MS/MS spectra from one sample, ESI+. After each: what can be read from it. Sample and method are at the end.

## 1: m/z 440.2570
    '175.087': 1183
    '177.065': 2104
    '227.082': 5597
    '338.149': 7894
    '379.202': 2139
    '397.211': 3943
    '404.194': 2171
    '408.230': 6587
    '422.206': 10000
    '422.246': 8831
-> The ion is C25H34N3O4+. Elutes at 2581 s.
Assigned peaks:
175.087 C10H11N2O+
227.082 C13H11N2O2+
338.149 C19H20N3O3+
379.202 C23H27N2O3+ (loss of C2H7NO)
397.211 C23H29N2O4+ (loss of C2H5N)
408.230 C24H30N3O3+ (loss of CH4O)
422.246 C25H32N3O3+ (loss of H2O)

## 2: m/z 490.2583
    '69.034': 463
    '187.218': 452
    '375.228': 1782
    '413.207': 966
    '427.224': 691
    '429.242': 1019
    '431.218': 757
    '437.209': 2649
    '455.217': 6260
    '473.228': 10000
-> Ion formula probably C25H36N3O7+. Elutes at 2581 s.
Assigned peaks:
69.034 C4H5O+
187.218 C11H27N2+
375.228 C21H31N2O4+
413.207 C23H29N2O5+ (loss of C2H7NO2)
427.224 C24H31N2O5+ (loss of CH5NO2)
429.242 C24H33N2O5+ (loss of CH3NO2)
431.218 C23H31N2O6+ (loss of C2H5NO)
437.209 C25H29N2O5+ (loss of 2 H2O + NH3)
455.217 C25H31N2O6+ (loss of H2O + NH3)
473.228 C25H33N2O7+ (loss of NH3)

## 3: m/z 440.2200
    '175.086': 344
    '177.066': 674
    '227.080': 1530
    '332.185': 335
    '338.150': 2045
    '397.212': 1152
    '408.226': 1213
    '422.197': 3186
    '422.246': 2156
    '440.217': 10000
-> Ion formula probably C24H30N3O5+. This scan alone may not settle the call. Elutes at 2581 s.

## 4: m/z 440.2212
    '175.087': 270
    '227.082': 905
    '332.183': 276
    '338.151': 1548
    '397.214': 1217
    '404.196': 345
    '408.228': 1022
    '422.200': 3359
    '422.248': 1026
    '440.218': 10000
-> Ion formula probably C24H30N3O5+. This scan alone may not settle the call. Elutes at 2582 s.

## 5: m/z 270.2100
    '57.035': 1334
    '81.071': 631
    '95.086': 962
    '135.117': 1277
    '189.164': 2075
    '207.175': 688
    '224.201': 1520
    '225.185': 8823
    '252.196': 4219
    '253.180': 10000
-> Ion formula probably C15H28NO3+. Elutes at 2582 s.
Assigned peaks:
57.035 C3H5O+
81.071 C6H9+
95.086 C7H11+
135.117 C10H15+
189.164 C14H21+ (loss of CH7NO3)
207.175 C14H23O+ (loss of CH5NO2)
224.201 C14H26NO+ (loss of CH2O2)
225.185 C14H25O2+ (loss of CH3NO)
252.196 C15H26NO2+ (loss of H2O)
253.180 C15H25O3+ (loss of NH3)

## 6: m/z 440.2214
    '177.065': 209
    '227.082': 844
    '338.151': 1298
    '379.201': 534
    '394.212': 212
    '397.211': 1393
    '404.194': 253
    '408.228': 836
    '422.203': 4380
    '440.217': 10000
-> Ion formula probably C24H30N3O5+. This scan alone may not settle the call. Elutes at 2584 s.

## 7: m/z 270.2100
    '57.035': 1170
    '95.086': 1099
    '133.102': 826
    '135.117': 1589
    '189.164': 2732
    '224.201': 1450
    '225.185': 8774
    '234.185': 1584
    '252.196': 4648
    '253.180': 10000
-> Ion formula probably C15H28NO3+. Elutes at 2584 s.
Assigned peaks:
57.035 C3H5O+
95.086 C7H11+
133.102 C10H13+
135.117 C10H15+
189.164 C14H21+ (loss of CH7NO3)
224.201 C14H26NO+ (loss of CH2O2)
225.185 C14H25O2+ (loss of CH3NO)
234.185 C15H24NO+ (loss of 2 H2O)
252.196 C15H26NO2+ (loss of H2O)
253.180 C15H25O3+ (loss of NH3)

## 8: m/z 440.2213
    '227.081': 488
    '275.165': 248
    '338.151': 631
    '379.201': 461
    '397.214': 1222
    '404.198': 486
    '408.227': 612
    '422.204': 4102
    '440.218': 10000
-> Ion formula probably C24H30N3O5+. This scan alone may not settle the call. Elutes at 2585 s.

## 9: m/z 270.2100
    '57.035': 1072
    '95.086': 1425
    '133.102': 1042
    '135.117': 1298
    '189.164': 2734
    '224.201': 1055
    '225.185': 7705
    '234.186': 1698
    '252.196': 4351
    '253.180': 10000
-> Ion formula probably C15H28NO3+. Elutes at 2585 s.
Assigned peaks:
57.035 C3H5O+
95.086 C7H11+
133.102 C10H13+
135.117 C10H15+
189.164 C14H21+ (loss of CH7NO3)
224.201 C14H26NO+ (loss of CH2O2)
225.185 C14H25O2+ (loss of CH3NO)
234.186 C15H24NO+ (loss of 2 H2O)
252.196 C15H26NO2+ (loss of H2O)
253.180 C15H25O3+ (loss of NH3)

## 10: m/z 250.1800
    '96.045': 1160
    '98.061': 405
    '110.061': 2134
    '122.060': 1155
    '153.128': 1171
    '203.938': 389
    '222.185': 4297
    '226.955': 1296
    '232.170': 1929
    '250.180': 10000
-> Ion formula probably C15H24NO2+. Elutes at 2586 s.
Assigned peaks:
96.045 C5H6NO+
98.061 C5H8NO+
110.061 C6H8NO+
122.060 C7H8NO+
153.128 C10H17O+ (loss of C5H7NO)
222.185 C14H24NO+ (loss of CO)
232.170 C15H22NO+ (loss of H2O)
250.180 C15H24NO2+ (precursor)

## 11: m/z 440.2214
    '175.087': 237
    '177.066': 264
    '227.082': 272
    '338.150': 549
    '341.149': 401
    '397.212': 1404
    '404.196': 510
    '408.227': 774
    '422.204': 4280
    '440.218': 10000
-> Ion formula probably C24H30N3O5+. This scan alone may not settle the call. Elutes at 2587 s.

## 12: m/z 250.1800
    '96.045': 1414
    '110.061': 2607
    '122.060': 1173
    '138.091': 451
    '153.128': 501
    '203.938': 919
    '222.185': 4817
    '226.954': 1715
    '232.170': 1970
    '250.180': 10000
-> Ion formula probably C15H24NO2+. Elutes at 2587 s.
Assigned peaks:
96.045 C5H6NO+
110.061 C6H8NO+
122.060 C7H8NO+
138.091 C8H12NO+
153.128 C10H17O+ (loss of C5H7NO)
222.185 C14H24NO+ (loss of CO)
232.170 C15H22NO+ (loss of H2O)
250.180 C15H24NO2+ (precursor)

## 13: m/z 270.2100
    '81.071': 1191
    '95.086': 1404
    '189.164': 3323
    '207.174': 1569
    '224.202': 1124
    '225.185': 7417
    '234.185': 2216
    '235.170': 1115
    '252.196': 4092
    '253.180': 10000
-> Ion formula probably C15H28NO3+. Elutes at 2587 s.
Assigned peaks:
81.071 C6H9+
95.086 C7H11+
189.164 C14H21+ (loss of CH7NO3)
207.174 C14H23O+ (loss of CH5NO2)
224.202 C14H26NO+ (loss of CH2O2)
225.185 C14H25O2+ (loss of CH3NO)
234.185 C15H24NO+ (loss of 2 H2O)
235.170 C15H23O2+ (loss of H2O + NH3)
252.196 C15H26NO2+ (loss of H2O)
253.180 C15H25O3+ (loss of NH3)

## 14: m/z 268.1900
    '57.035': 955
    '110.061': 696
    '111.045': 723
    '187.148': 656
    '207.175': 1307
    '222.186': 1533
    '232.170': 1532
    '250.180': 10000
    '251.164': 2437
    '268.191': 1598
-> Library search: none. Formula: undetermined. Low-mass fragments fit 111.045 C6H7O2+, 110.061 C6H8NO+, 57.035 C3H5O+. Elutes at 2587 s.

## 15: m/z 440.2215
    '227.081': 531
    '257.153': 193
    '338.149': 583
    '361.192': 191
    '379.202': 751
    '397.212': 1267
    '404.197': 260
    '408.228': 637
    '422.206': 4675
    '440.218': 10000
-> Ion formula probably C24H30N3O5+. This scan alone may not settle the call. Elutes at 2588 s.

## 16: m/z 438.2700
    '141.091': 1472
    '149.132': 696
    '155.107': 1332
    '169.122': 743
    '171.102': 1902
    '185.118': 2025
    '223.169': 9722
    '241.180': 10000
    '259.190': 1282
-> Ion formula probably C20H40NO9+. Elutes at 2588 s.
Assigned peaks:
141.091 C8H13O2+
149.132 C11H17+
155.107 C9H15O2+
169.122 C10H17O2+
171.102 C9H15O3+
185.118 C10H17O3+
223.169 C14H23O2+
241.180 C14H25O3+
259.190 C14H27O4+

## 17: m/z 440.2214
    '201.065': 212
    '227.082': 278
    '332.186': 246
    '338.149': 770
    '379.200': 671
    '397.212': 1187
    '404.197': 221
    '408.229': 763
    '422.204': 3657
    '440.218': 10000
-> Ion formula probably C24H30N3O5+. This scan alone may not settle the call. Elutes at 2589 s.

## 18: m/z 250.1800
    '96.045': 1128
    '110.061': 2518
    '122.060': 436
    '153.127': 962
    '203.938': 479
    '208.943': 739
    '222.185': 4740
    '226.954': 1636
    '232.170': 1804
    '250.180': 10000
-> Ion formula probably C15H24NO2+. Elutes at 2590 s.
Assigned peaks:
96.045 C5H6NO+
110.061 C6H8NO+
122.060 C7H8NO+
153.127 C10H17O+ (loss of C5H7NO)
222.185 C14H24NO+ (loss of CO)
232.170 C15H22NO+ (loss of H2O)
250.180 C15H24NO2+ (precursor)

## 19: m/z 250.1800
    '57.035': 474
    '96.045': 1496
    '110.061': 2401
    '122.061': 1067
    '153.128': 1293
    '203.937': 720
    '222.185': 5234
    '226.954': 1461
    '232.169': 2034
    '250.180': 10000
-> Ion formula probably C15H24NO2+. Elutes at 2591 s.
Assigned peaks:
57.035 C3H5O+
96.045 C5H6NO+
110.061 C6H8NO+
122.061 C7H8NO+
153.128 C10H17O+ (loss of C5H7NO)
222.185 C14H24NO+ (loss of CO)
232.169 C15H22NO+ (loss of H2O)
250.180 C15H24NO2+ (precursor)

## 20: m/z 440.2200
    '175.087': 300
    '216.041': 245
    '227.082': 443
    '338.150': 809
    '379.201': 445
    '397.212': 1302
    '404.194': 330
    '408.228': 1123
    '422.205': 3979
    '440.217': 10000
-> Ion formula probably C24H30N3O5+. This scan alone may not settle the call. Elutes at 2591 s.

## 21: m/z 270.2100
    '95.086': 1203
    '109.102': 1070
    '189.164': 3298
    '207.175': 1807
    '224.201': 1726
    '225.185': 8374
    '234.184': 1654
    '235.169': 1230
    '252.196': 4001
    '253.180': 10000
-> Ion formula probably C15H28NO3+. Elutes at 2591 s.
Assigned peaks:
95.086 C7H11+
109.102 C8H13+
189.164 C14H21+ (loss of CH7NO3)
207.175 C14H23O+ (loss of CH5NO2)
224.201 C14H26NO+ (loss of CH2O2)
225.185 C14H25O2+ (loss of CH3NO)
235.169 C15H23O2+ (loss of H2O + NH3)
252.196 C15H26NO2+ (loss of H2O)
253.180 C15H25O3+ (loss of NH3)

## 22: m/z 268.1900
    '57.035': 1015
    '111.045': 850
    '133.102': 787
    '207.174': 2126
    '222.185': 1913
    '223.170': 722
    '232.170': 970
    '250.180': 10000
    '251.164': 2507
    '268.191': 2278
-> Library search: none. Formula: undetermined. Low-mass fragments fit 133.102 C10H13+, 111.045 C6H7O2+. Elutes at 2591 s.

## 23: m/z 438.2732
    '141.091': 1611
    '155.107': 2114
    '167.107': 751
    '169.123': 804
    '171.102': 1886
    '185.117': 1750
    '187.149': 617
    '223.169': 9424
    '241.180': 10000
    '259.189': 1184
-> Ion formula probably C20H40NO9+. Elutes at 2592 s.
Assigned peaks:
141.091 C8H13O2+
155.107 C9H15O2+
167.107 C10H15O2+
169.123 C10H17O2+
171.102 C9H15O3+
185.117 C10H17O3+
187.149 C14H19+
223.169 C14H23O2+
241.180 C14H25O3+

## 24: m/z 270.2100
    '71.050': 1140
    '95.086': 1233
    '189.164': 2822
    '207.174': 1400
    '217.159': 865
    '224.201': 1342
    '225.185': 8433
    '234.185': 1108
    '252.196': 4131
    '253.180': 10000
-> Ion formula probably C15H28NO3+. Elutes at 2593 s.
Assigned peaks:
71.050 C4H7O+
95.086 C7H11+
189.164 C14H21+ (loss of CH7NO3)
207.174 C14H23O+ (loss of CH5NO2)
217.159 C15H21O+ (loss of 2 H2O + NH3)
224.201 C14H26NO+ (loss of CH2O2)
225.185 C14H25O2+ (loss of CH3NO)
234.185 C15H24NO+ (loss of 2 H2O)
252.196 C15H26NO2+ (loss of H2O)
253.180 C15H25O3+ (loss of NH3)

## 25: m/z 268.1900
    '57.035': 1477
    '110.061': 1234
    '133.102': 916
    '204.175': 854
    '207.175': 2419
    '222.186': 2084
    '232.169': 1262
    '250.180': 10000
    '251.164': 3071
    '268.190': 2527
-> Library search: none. Formula: undetermined. Mass differences fit 2 H2O to 232.169. Low-mass fragments fit 133.102 C10H13+, 110.061 C6H8NO+, 57.035 C3H5O+. Elutes at 2593 s.

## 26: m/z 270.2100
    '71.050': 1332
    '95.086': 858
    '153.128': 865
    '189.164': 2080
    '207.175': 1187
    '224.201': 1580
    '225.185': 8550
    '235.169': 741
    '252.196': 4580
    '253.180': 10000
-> Ion formula probably C15H28NO3+. Elutes at 2594 s.
Assigned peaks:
71.050 C4H7O+
95.086 C7H11+
153.128 C10H17O+
189.164 C14H21+ (loss of CH7NO3)
207.175 C14H23O+ (loss of CH5NO2)
224.201 C14H26NO+ (loss of CH2O2)
225.185 C14H25O2+ (loss of CH3NO)
235.169 C15H23O2+ (loss of H2O + NH3)
252.196 C15H26NO2+ (loss of H2O)
253.180 C15H25O3+ (loss of NH3)

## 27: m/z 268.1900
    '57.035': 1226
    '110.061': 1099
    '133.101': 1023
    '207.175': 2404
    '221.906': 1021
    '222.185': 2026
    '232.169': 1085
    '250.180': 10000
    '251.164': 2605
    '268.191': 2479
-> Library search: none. Formula: undetermined. Low-mass fragments fit 133.101 C10H13+, 110.061 C6H8NO+, 57.035 C3H5O+. Elutes at 2594 s.

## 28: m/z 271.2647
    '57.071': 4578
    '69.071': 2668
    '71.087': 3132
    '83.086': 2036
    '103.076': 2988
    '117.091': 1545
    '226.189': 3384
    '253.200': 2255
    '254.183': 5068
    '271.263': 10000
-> Likely formula C17H34O2 ([M+H]+, ion C17H35O2+). Class: Fatty Acyls. Elutes at 2595 s.
Assigned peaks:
57.071 C4H9+
69.071 C5H9+
71.087 C5H11+
83.086 C6H11+
103.076 C5H11O2+
117.091 C6H13O2+
271.263 C17H35O2+ (precursor)

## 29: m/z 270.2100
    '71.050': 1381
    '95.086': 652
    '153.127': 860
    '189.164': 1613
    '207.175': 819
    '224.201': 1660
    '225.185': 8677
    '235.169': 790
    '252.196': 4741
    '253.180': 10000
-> Ion formula probably C15H28NO3+. Elutes at 2596 s.
Assigned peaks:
71.050 C4H7O+
95.086 C7H11+
153.127 C10H17O+
189.164 C14H21+ (loss of CH7NO3)
207.175 C14H23O+ (loss of CH5NO2)
224.201 C14H26NO+ (loss of CH2O2)
225.185 C14H25O2+ (loss of CH3NO)
235.169 C15H23O2+ (loss of H2O + NH3)
252.196 C15H26NO2+ (loss of H2O)
253.180 C15H25O3+ (loss of NH3)

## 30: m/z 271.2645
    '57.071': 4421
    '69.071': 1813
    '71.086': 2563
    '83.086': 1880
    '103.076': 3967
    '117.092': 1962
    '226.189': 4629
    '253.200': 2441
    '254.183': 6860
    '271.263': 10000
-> Likely formula C17H34O2 ([M+H]+, ion C17H35O2+). Class: Fatty Acyls. Elutes at 2597 s.
Assigned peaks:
57.071 C4H9+
69.071 C5H9+
71.086 C5H11+
83.086 C6H11+
103.076 C5H11O2+
117.092 C6H13O2+
271.263 C17H35O2+ (precursor)

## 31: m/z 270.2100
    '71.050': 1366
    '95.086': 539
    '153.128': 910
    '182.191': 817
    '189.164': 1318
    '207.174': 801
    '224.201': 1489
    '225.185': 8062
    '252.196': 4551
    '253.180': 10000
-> Ion formula probably C15H28NO3+. Elutes at 2597 s.
Assigned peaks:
71.050 C4H7O+
95.086 C7H11+
153.128 C10H17O+
182.191 C12H24N+ (loss of C3H4O3)
189.164 C14H21+ (loss of CH7NO3)
207.174 C14H23O+ (loss of CH5NO2)
224.201 C14H26NO+ (loss of CH2O2)
225.185 C14H25O2+ (loss of CH3NO)
252.196 C15H26NO2+ (loss of H2O)
253.180 C15H25O3+ (loss of NH3)

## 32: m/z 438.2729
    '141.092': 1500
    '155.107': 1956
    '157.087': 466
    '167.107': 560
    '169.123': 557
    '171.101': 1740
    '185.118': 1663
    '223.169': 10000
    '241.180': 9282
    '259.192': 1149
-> Ion formula probably C20H40NO9+. Elutes at 2597 s.
Assigned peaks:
141.092 C8H13O2+
155.107 C9H15O2+
157.087 C8H13O3+
167.107 C10H15O2+
169.123 C10H17O2+
171.101 C9H15O3+
185.118 C10H17O3+
223.169 C14H23O2+
241.180 C14H25O3+
259.192 C14H27O4+

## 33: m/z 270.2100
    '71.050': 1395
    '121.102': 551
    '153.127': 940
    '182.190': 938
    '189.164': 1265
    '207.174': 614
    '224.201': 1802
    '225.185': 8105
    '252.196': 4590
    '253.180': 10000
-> Ion formula probably C15H28NO3+. Elutes at 2598 s.
Assigned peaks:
71.050 C4H7O+
121.102 C9H13+
153.127 C10H17O+
182.190 C12H24N+ (loss of C3H4O3)
189.164 C14H21+ (loss of CH7NO3)
207.174 C14H23O+ (loss of CH5NO2)
224.201 C14H26NO+ (loss of CH2O2)
225.185 C14H25O2+ (loss of CH3NO)
252.196 C15H26NO2+ (loss of H2O)
253.180 C15H25O3+ (loss of NH3)

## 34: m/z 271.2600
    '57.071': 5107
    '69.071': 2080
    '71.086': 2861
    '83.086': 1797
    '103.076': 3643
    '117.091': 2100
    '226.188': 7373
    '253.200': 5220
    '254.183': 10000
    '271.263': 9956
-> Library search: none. Formula: undetermined. Low-mass fragments fit 71.086 C5H11+, 69.071 C5H9+. Elutes at 2600 s.

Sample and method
Source: Streptomyces coelicolor
Mass spectrometer: Diones UltiMate 3000
Study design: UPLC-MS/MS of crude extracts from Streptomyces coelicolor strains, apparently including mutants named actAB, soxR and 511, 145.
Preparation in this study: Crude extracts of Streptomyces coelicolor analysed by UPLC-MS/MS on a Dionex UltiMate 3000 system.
Study: Streptomyces data August 2019
Repository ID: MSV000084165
